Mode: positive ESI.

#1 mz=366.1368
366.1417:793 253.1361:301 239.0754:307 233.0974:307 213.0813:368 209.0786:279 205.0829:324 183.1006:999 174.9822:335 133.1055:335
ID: Unknown. RT = 1.3 min

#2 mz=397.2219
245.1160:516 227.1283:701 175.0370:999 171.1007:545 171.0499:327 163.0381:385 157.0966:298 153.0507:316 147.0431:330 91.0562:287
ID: No confident match or formula. RT = 4.4 min

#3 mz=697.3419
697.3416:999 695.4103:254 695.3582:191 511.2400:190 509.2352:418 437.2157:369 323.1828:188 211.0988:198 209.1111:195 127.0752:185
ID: Not annotated. RT = 4.9 min

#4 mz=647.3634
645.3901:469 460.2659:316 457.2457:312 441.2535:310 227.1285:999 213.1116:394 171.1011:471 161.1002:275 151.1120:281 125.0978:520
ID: Tentative composition C32H55O13+. RT = 4.9 min

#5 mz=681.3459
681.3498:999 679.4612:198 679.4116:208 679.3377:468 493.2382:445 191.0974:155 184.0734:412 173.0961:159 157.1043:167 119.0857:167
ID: By mass alone: 119.0857 C9H11+. RT = 5.0 min

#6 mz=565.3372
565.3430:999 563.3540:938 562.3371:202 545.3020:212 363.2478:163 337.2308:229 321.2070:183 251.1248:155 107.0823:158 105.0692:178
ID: By mass alone: 105.0692 C8H9+. RT = 5.7 min

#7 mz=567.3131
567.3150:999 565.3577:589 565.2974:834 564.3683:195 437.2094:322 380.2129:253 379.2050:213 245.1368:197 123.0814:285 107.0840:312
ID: By mass alone: 123.0814 C8H11O+. RT = 5.8 min

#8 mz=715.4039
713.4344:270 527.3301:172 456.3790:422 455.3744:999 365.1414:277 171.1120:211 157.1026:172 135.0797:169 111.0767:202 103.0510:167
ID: No confident match or formula. RT = 6.0 min

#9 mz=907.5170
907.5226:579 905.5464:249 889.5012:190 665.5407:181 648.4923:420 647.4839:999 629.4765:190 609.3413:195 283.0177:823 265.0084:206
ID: Tentative composition C45H80O16P+. RT = 6.5 min.
Peak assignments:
609.3413 = C29H54O11P+
647.4839 = C39H67O7+
648.4923 = C39H68O7+•
889.5012 = C45H78O15P+ (loss of H2O)
907.5226 = precursor

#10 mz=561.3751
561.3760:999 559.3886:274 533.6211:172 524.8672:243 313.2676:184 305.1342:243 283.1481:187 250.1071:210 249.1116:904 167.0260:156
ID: Unknown. RT = 7.5 min

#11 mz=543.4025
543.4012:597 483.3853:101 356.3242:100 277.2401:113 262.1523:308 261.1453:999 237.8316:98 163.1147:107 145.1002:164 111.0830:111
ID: Unassigned. RT = 8.0 min

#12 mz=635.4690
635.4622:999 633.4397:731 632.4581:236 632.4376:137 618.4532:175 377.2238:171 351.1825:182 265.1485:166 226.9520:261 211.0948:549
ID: No confident match or formula. RT = 8.1 min

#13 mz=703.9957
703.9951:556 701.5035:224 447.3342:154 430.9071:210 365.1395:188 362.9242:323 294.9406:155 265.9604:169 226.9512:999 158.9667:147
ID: Ranked ion formulas (unconfirmed): C19H22BrF3NO19+ (score 0.50, explains 65%). RT = 9.3 min

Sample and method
Species named by the depositors: Homo sapiens
Acquired on: maXis
Preparation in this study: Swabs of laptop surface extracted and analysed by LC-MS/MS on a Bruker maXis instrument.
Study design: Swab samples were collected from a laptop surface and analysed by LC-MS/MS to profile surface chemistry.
Setting: laptop surface
Material: laptop surface swab
Project: laptop v3
Repository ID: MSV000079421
